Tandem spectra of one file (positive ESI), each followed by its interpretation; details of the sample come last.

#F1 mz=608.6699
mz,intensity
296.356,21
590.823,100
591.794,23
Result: Best ion formula, uncertain: C41H86NO+. This scan alone may not settle the call. RT = 4408 s

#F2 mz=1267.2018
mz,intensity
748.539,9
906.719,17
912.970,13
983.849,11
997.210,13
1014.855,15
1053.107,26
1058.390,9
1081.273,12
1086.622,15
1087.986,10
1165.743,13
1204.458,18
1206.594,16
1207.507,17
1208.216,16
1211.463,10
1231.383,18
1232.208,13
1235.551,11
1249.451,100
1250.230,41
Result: Best ion formula, uncertain: C86H156NO4+. This ion alone may not settle the call. Much of the strong signal is not assigned to this ion. RT = 4411 s

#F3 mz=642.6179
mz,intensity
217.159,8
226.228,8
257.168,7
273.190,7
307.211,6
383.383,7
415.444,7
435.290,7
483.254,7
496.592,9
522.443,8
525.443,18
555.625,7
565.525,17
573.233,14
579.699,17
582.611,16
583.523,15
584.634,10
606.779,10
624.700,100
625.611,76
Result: Best ion formula, uncertain: C43H80NO2+. RT = 4409 s

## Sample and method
Source: Homo sapiens
Instrument: LTQ Orbitrap Velos
Study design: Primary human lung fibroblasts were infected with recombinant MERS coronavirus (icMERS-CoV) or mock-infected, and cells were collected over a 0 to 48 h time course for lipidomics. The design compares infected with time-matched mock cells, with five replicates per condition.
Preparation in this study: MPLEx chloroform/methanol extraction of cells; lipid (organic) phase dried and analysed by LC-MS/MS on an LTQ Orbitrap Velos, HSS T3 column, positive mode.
Sample: treatment: icMERS-CoV infection; time: 12 h; method: lipidomics LC-MS/MS, positive mode, HSS T3, LTQ Orbitrap Velos; material: primary lung fibroblasts
Dataset: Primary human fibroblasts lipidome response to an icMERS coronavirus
